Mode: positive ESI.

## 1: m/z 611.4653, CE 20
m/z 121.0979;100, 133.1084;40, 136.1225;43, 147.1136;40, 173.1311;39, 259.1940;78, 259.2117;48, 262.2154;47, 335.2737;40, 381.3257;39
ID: Tentative composition C39H63O5+. This scan alone may not settle the call. Much of the strong signal is not assigned to this ion. Retention 3.0 min.

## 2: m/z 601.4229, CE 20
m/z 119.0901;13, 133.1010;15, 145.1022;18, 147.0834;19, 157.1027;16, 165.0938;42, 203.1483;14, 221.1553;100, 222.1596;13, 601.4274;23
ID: Ion formula C40H57O4+; adduct and structure open. Likely class: Prenol lipids. This scan alone may not settle the call. Confidence 0.97. Retention 3.1 min.
Peak formulas, by exact mass: 601.4274 precursor | 221.1553 C14H21O2+ | 157.1027 C12H13+ | 145.1022 C11H13+ | 133.1010 C10H13+

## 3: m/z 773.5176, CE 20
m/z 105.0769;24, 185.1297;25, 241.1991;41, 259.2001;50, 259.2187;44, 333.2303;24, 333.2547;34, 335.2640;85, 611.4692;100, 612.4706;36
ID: Losses from the precursor: C6H10O5 to 611.4692. Retention 3.0 min.

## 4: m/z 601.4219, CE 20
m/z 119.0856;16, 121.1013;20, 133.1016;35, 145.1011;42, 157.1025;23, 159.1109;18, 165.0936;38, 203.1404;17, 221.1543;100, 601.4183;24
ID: Tentative composition C40H57O4+. Confidence 0.79. Retention 3.0 min.
Peak formulas, by exact mass: 601.4183 precursor | 221.1543 C14H21O2+ | 157.1025 C12H13+ | 145.1011 C11H13+ | 133.1016 C10H13+ | 121.1013 C9H13+ | 119.0856 C9H11+

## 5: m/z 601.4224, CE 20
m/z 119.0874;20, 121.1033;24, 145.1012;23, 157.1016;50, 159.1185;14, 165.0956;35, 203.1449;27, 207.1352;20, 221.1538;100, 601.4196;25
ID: Tentative composition C40H57O4+. Likely class: Prenol lipids. Confidence 0.69. Retention 3.1 min.
Peak formulas, by exact mass: 601.4196 precursor | 221.1538 C14H21O2+ | 203.1449 C14H19O+ | 159.1185 C12H15+ | 157.1016 C12H13+ | 145.1012 C11H13+

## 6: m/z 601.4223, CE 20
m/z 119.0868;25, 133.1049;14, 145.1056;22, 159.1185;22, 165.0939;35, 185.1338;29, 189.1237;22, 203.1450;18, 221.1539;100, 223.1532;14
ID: Ion formula C40H57O4+; adduct and structure open. Likely class: Prenol lipids. This scan alone may not settle the call. Confidence 0.97. Retention 3.0 min.
Peak formulas, by exact mass: 221.1539 C14H21O2+ | 203.1450 C14H19O+ | 185.1338 C14H17+ | 159.1185 C12H15+ | 119.0868 C9H11+

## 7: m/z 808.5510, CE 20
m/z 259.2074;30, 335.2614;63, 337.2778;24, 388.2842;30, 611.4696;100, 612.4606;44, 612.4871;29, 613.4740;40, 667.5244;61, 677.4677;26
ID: Likely the lipid PE 40:6;O (C45H78NO9P, [M+H]+). This scan alone may not settle the call. Confidence 0.77. Retention 3.2 min.
Peak formulas, by exact mass: 388.2842 C24H38NO3+ | 259.2074 C18H27O+

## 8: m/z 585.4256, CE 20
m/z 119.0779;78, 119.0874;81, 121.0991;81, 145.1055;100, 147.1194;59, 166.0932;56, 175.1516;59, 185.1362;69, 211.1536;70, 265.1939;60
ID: Tentative composition C40H57O3+. Much of the strong signal is not assigned to this ion. Retention 3.1 min.

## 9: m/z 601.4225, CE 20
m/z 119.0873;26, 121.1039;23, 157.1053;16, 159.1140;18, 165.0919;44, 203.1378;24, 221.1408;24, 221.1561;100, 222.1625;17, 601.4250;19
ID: Ion formula C40H57O4+; adduct and structure open. Likely class: Prenol lipids. This scan alone may not settle the call. Confidence 0.97. Retention 3.1 min.
Peak formulas, by exact mass: 601.4250 precursor | 221.1561 C14H21O2+ | 165.0919 C10H13O2+ | 119.0873 C9H11+

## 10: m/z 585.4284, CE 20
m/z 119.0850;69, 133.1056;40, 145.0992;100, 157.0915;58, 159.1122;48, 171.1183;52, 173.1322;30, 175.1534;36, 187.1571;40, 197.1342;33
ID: Ion formula C40H57O3+; adduct and structure open. Much of the strong signal is not assigned to this ion. Retention 3.1 min.

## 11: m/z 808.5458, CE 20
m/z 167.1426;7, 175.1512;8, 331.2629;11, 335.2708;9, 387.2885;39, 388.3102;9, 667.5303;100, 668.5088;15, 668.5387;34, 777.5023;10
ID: A weak lead: PE 40:6;O, C45H78NO9P, [M+H]+. Confidence 0.58. Retention 3.1 min.
Peak formulas, by exact mass: 777.5023 C44H74O9P+ | 667.5303 C43H71O5+ | 387.2885 C25H39O3+ | 331.2629 C22H35O2+ | 167.1426 C11H19O+

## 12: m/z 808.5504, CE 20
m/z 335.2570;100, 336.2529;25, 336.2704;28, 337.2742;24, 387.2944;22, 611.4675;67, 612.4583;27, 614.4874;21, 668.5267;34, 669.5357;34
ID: A weak lead: PE 40:6;O, C45H78NO9P, [M+H]+. This scan alone may not settle the call. Confidence 0.69. Retention 3.1 min.
Peak formulas, by exact mass: 337.2742 C21H37O3+ | 336.2704 C24H34N+ | 336.2529 C20H34NO3+ | 335.2570 C21H35O3+

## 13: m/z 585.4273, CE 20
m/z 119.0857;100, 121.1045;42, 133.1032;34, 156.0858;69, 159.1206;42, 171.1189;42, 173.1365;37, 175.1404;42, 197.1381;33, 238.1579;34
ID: Tentative composition C40H57O3+. Much of the strong signal is not assigned to this ion. Retention 3.1 min.

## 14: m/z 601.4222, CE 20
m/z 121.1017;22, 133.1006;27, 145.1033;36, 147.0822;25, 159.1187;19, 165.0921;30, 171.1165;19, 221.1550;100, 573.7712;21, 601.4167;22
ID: Tentative composition C40H57O4+. Likely class: Prenol lipids. Confidence 0.84. Retention 3.0 min.
Peak formulas, by exact mass: 221.1550 C14H21O2+ | 171.1165 C13H15+ | 165.0921 C10H13O2+ | 159.1187 C12H15+ | 147.0822 C10H11O+ | 133.1006 C10H13+ | 121.1017 C9H13+

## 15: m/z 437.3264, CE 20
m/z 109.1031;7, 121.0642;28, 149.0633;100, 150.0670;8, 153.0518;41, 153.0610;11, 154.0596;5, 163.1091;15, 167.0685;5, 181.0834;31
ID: Tentative composition C26H45O5+. Much of the strong signal is not assigned to this ion. Retention 3.0 min.

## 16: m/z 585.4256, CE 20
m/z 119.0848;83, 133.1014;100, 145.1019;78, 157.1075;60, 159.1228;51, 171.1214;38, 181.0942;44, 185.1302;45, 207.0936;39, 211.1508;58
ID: Tentative composition C40H57O3+. Much of the strong signal is not assigned to this ion. Retention 3.1 min.

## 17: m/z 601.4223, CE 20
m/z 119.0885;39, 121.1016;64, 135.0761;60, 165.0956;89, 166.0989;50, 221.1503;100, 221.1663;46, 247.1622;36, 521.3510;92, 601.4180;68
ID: Ion formula C40H57O4+; adduct and structure open. This scan alone may not settle the call. Much of the strong signal is not assigned to this ion. Retention 3.1 min.

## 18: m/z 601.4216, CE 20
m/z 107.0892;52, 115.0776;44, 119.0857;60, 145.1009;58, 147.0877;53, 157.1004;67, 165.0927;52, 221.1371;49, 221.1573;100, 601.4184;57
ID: Tentative composition C40H57O4+. Much of the strong signal is not assigned to this ion. Retention 3.0 min.

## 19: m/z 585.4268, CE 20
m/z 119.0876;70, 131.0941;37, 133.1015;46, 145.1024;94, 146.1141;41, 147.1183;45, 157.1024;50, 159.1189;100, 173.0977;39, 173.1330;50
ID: Tentative composition C40H57O3+. Much of the strong signal is not assigned to this ion. Retention 3.1 min.

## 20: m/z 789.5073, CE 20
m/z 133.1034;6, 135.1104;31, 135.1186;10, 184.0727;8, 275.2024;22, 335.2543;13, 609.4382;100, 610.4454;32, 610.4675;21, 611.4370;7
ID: Tentative composition C45H74O9P+. This ion alone may not settle the call. Retention 3.0 min.

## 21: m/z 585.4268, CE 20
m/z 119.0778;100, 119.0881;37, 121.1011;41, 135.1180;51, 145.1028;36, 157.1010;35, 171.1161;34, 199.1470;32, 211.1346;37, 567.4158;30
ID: Tentative composition C40H57O3+. Likely class: Prenol lipids. Confidence 0.83. Retention 3.1 min.
Peak formulas, by exact mass: 567.4158 C40H55O2+ | 211.1346 C12H19O3+ | 199.1470 C15H19+ | 171.1161 C13H15+ | 157.1010 C12H13+ | 145.1028 C11H13+ | 135.1180 C10H15+ | 121.1011 C9H13+

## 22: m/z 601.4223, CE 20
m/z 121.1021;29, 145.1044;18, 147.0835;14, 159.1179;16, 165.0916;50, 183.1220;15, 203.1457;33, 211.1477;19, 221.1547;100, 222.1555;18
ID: Ion formula C40H57O4+; adduct and structure open. Likely class: Prenol lipids. This scan alone may not settle the call. Confidence 0.97. Retention 3.1 min.
Peak formulas, by exact mass: 221.1547 C14H21O2+ | 211.1477 C16H19+ | 165.0916 C10H13O2+ | 159.1179 C12H15+ | 121.1021 C9H13+

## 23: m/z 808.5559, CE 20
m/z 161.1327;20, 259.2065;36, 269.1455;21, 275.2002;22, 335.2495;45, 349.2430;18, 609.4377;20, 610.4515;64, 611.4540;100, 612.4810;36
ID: Tentative composition C45H79NO9P+. This scan alone may not settle the call. Confidence 0.71. Retention 3.0 min.
Peak formulas, by exact mass: 275.2002 C18H27O2+ | 259.2065 C18H27O+ | 161.1327 C12H17+

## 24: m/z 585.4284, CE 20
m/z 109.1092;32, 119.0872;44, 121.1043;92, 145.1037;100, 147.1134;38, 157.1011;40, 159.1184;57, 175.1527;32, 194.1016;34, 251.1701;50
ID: Ion formula C40H57O3+; adduct and structure open. Much of the strong signal is not assigned to this ion. Retention 3.0 min.

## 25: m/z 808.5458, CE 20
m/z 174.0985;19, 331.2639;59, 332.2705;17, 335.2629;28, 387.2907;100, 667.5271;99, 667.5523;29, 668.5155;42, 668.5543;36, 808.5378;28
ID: Tentative composition C45H79NO9P+. This scan alone may not settle the call. Confidence 0.82. Retention 3.1 min.
Peak formulas, by exact mass: 387.2907 C25H39O3+ | 331.2639 C22H35O2+

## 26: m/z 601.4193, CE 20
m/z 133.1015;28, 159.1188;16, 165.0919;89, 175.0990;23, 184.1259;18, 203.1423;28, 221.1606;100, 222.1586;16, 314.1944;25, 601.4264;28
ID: Ion formula C40H57O4+; adduct and structure open. This scan alone may not settle the call. Much of the strong signal is not assigned to this ion. Retention 3.2 min.

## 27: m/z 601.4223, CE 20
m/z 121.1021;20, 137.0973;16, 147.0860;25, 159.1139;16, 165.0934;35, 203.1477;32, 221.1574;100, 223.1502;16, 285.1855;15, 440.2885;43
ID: Ion formula C40H57O4+; adduct and structure open. This scan alone may not settle the call. Much of the strong signal is not assigned to this ion. Retention 3.1 min.

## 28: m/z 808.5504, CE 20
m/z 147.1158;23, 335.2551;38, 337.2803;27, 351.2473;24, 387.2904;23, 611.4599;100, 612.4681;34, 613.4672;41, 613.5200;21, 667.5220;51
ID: Tentative composition C45H79NO9P+. This scan alone may not settle the call. Confidence 0.73. Retention 3.1 min.
Peak formulas, by exact mass: 613.5200 C40H69O4+ | 387.2904 C25H39O3+ | 335.2551 C21H35O3+ | 147.1158 C11H15+

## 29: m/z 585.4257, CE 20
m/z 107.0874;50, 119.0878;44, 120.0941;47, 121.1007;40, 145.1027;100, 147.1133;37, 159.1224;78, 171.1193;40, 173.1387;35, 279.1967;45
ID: Tentative composition C40H57O3+. Much of the strong signal is not assigned to this ion. Retention 3.1 min.

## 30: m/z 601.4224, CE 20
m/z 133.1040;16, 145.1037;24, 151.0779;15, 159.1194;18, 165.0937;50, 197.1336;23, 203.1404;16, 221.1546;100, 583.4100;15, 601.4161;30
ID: Ion formula C40H57O4+; adduct and structure open. Likely class: Prenol lipids. This scan alone may not settle the call. Confidence 0.96. Retention 3.1 min.
Peak formulas, by exact mass: 583.4100 C40H55O3+ | 221.1546 C14H21O2+ | 197.1336 C15H17+

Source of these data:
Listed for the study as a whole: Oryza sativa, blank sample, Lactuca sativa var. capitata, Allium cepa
Acquired on: Waters Xevo G2 Q-Tof
This injection: growth med: soil (promix and vermiculite); cultivar: Yanagawarisou; tissue: leaf, stem; organism: Arctium lappa
Title: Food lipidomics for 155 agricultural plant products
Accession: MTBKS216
